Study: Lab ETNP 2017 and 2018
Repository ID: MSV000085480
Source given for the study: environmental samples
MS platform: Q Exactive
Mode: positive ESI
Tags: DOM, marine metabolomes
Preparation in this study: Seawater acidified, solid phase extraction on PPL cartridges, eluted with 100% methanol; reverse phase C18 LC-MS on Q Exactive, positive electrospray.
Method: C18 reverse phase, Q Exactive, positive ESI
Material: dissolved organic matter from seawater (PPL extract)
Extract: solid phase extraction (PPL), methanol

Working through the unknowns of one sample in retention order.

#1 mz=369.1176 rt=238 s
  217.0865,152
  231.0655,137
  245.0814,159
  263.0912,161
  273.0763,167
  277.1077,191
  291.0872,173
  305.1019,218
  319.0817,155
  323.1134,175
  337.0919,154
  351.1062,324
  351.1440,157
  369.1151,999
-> Neutral losses: H2O to 351.1062, CH4O to 337.0919, CH2O2 to 323.1134, CH2O2 + H2O to 305.1019.

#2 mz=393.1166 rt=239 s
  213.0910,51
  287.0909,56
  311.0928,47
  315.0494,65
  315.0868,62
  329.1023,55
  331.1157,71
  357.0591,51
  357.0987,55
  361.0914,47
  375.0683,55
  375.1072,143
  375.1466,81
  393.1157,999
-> Neutral losses: H2O to 375.1072, CH4O to 361.0914.

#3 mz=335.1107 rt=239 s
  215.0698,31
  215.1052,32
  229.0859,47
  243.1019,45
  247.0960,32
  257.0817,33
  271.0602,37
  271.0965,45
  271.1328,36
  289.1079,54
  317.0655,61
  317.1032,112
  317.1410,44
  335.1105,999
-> Not annotated.

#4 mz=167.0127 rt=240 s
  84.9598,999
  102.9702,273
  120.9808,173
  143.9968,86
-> Likely inorganic or metal-containing ion.

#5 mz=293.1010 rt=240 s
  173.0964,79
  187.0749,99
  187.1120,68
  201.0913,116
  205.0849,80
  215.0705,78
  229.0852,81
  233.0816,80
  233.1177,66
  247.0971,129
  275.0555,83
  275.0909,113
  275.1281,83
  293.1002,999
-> Ion formula C15H17O6+; adduct and structure open. A better scan would help confirm this.
Peaks: m/z 173.0964 C12H13O+; m/z 187.0749 C12H11O2+; m/z 187.1120 C13H15O+; m/z 201.0913 C13H13O2+ (loss of C2H4O4); m/z 205.0849 C12H13O3+ (loss of C3H4O3); m/z 215.0705 C13H11O3+ (loss of C2H6O3); m/z 229.0852 C14H13O3+ (loss of CH2O2 + H2O); m/z 233.0816 C13H13O4+ (loss of C2H4O2); m/z 247.0971 C14H15O4+ (loss of CH2O2); m/z 275.0909 C15H15O5+ (loss of H2O); m/z 293.1002 C15H17O6+ (precursor)

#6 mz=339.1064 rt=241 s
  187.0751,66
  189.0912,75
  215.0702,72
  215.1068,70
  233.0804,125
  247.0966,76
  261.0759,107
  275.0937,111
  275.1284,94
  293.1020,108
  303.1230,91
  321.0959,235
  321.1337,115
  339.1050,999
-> Neutral losses: H2O to 321.0959, CH2O2 to 293.1020.

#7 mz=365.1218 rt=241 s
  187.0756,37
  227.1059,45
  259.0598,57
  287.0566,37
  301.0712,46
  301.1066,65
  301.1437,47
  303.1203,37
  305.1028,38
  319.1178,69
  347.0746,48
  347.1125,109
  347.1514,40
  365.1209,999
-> Ion formula probably C18H21O8+.
Peaks: m/z 187.0756 C12H11O2+; m/z 227.1059 C15H15O2+; m/z 259.0598 C14H11O5+; m/z 301.0712 C16H13O6+ (loss of C2H8O2); m/z 301.1066 C17H17O5+ (loss of CH2O2 + H2O); m/z 305.1028 C16H17O6+ (loss of C2H4O2); m/z 319.1178 C17H19O6+ (loss of CH2O2); m/z 347.1125 C18H19O7+ (loss of H2O); m/z 365.1209 C18H21O8+ (precursor)

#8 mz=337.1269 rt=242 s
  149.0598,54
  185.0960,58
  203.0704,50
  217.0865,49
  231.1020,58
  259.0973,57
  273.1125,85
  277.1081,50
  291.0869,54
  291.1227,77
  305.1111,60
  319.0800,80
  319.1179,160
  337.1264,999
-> Ion formula probably C17H21O7+. A better scan would help confirm this.
Peaks: m/z 149.0598 C9H9O2+; m/z 185.0960 C13H13O+; m/z 203.0704 C12H11O3+; m/z 217.0865 C13H13O3+; m/z 231.1020 C14H15O3+; m/z 259.0973 C15H15O4+ (loss of C2H6O3); m/z 273.1125 C16H17O4+ (loss of CH2O2 + H2O); m/z 291.0869 C15H15O6+ (loss of C2H6O); m/z 291.1227 C16H19O5+ (loss of CH2O2); m/z 319.1179 C17H19O6+ (loss of H2O); m/z 337.1264 C17H21O7+ (precursor)

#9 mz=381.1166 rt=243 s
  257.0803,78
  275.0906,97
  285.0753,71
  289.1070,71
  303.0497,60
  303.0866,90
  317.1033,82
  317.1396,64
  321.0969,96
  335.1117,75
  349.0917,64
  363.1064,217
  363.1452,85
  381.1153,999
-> Neutral losses: H2O to 363.1064, CH4O to 349.0917, CH2O2 to 335.1117, C2H4O2 to 321.0969. Formula candidates: C18H21O9+ 0.74. Under C18H21O9+: assigned ions: 363.1064 C18H19O8+, 349.0917 C17H17O8+, 335.1117 C17H19O7+, 321.0969 C16H17O7+, 303.0866 C16H15O6+, 303.0497 C15H11O7+, 289.1070 C16H17O5+, 285.0753 C16H13O5+, 275.0906 C15H15O5+, 257.0803 C15H13O4+.

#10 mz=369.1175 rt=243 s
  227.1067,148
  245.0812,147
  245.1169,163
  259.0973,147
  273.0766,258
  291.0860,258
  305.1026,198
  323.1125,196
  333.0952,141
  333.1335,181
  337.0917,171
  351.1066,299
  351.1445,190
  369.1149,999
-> Neutral losses: H2O to 351.1066, CH4O to 337.0917, CH2O2 to 323.1125, CH2O2 + H2O to 305.1026.

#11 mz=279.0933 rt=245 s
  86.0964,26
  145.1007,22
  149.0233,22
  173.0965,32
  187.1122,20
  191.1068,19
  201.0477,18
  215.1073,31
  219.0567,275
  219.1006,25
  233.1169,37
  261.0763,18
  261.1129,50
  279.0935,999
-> Ion formula probably C18H16OP+. A better scan would help confirm this.

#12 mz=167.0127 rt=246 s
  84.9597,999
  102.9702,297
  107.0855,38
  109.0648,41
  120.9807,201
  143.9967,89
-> Likely inorganic or metal-containing ion.

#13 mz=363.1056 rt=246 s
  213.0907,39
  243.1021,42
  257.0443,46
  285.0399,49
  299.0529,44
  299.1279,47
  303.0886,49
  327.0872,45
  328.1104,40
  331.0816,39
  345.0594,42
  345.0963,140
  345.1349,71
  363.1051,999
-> Neutral losses: H2O to 345.0963.

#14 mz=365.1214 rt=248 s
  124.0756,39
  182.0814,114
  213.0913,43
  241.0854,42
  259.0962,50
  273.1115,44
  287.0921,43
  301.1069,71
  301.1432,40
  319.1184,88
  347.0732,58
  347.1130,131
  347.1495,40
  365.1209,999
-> Ion formula probably C18H21O8+. A better scan would help confirm this.
Peaks: m/z 213.0913 C14H13O2+; m/z 241.0854 C15H13O3+; m/z 259.0962 C15H15O4+; m/z 273.1115 C16H17O4+ (loss of C2H4O4); m/z 287.0921 C16H15O5+ (loss of C2H6O3); m/z 301.1069 C17H17O5+ (loss of CH2O2 + H2O); m/z 319.1184 C17H19O6+ (loss of CH2O2); m/z 347.1130 C18H19O7+ (loss of H2O); m/z 365.1209 C18H21O8+ (precursor)

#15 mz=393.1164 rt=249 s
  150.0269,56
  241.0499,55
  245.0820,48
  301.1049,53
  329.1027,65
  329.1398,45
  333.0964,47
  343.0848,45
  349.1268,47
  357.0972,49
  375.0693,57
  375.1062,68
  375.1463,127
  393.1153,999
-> Neutral losses: H2O to 375.1062, CO2 to 349.1268, C2H4O2 to 333.0964.
